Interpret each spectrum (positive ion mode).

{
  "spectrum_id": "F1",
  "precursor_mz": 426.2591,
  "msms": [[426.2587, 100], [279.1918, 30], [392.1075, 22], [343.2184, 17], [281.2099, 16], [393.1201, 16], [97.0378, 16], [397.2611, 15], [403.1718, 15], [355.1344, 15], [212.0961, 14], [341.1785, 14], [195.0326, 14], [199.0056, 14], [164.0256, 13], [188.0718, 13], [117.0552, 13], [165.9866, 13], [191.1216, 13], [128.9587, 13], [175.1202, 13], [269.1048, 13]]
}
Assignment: Tentative composition C24H37NNaO4+. This ion alone may not settle the call. RT 6.4 min.

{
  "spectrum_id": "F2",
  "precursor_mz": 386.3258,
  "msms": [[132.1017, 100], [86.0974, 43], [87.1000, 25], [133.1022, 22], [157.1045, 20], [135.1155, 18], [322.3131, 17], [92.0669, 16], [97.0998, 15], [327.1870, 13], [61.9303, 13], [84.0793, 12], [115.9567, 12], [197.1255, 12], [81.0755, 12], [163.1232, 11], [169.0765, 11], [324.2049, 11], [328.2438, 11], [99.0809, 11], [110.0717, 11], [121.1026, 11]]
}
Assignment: Tentative composition C22H44NO4+. RT 6.6 min.

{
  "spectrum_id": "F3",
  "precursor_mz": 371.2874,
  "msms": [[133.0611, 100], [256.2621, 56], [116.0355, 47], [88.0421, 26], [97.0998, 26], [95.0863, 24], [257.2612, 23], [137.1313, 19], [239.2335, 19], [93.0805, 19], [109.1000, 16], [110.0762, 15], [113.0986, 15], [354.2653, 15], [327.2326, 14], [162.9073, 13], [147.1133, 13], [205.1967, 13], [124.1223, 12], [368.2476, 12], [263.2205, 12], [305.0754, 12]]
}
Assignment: Tentative composition C20H39N2O4+. RT 7.0 min.
Annotated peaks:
  95.0863 C7H11+
  97.0998 C7H13+
  109.1000 C8H13+
  116.0355 C4H6NO3+
  133.0611 C4H9N2O3+
  137.1313 C10H17+
  147.1133 C6H15N2O2+
  205.1967 C15H25+ (loss of C5H14N2O4)
  256.2621 C16H34NO+ (loss of C4H5NO3)
  257.2612 C15H33N2O+ (loss of C5H6O3)
  263.2205 C14H31O4+ (loss of C6H8N2)
  354.2653 C20H36NO4+ (loss of NH3)

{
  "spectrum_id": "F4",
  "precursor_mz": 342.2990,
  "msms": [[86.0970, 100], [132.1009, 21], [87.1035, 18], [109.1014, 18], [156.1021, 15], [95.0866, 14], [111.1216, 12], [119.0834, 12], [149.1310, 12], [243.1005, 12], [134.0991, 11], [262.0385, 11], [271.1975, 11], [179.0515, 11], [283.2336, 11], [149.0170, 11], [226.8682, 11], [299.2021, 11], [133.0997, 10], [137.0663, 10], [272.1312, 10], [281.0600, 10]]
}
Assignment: [M+H]+ of C20H39NO3; a weak lead is Leu-C14:0, CCCCCCCCCCCCCC(=O)NC(CC(C)C)C(=O)O or something close to it. Likely class: Carboxylic acids and derivatives. RT 7.8 min.
Annotated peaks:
  86.0970 C5H12N+
  95.0866 C7H11+
  109.1014 C8H13+
  132.1009 C6H14NO2+
  133.0997 C10H13+
  149.1310 C11H17+ (loss of C9H23NO3)
  156.1021 C8H14NO2+ (loss of C12H26O)
Candidates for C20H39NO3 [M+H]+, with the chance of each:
  0.21 Leu-C14:0, CCCCCCCCCCCCCC(=O)NC(CC(C)C)C(=O)O
  0.79 none of these

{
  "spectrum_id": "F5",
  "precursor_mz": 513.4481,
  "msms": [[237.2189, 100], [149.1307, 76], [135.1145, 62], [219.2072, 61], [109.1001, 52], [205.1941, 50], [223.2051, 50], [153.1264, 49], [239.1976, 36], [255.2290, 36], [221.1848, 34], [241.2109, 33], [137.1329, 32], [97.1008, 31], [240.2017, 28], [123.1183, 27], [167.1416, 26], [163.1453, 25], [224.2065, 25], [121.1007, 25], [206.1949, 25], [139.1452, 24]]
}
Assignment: Small ions: 123.1183 C9H15+, 97.1008 C7H13+. RT 9.5 min.

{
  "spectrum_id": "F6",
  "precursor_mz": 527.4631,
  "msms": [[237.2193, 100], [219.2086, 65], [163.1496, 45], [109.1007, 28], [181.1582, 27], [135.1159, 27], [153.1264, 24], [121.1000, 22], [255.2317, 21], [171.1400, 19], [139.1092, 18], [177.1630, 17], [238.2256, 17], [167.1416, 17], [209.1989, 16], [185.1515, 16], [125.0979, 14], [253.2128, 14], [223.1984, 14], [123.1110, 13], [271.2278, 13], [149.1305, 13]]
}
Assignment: Small ions: 171.1400 C10H19O2+, 163.1496 C12H19+, 125.0979 C8H13O+. RT 9.7 min.

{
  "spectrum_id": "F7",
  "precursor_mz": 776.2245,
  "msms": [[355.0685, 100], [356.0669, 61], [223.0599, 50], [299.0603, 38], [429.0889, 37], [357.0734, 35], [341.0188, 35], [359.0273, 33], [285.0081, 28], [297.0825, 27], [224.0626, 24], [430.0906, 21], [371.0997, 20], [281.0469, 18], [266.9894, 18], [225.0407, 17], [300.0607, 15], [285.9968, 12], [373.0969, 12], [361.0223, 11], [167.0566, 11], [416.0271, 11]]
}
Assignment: Likely siloxane background ion. RT 10.2 min.

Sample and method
Source given for the study: environmental samples
Mass spectrometer: maXis
Preparation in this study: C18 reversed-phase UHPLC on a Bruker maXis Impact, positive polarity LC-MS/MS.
Setting: cave
Material: bacterial isolate
Title: Cave Bacteria Metabolic Profiling
Accession: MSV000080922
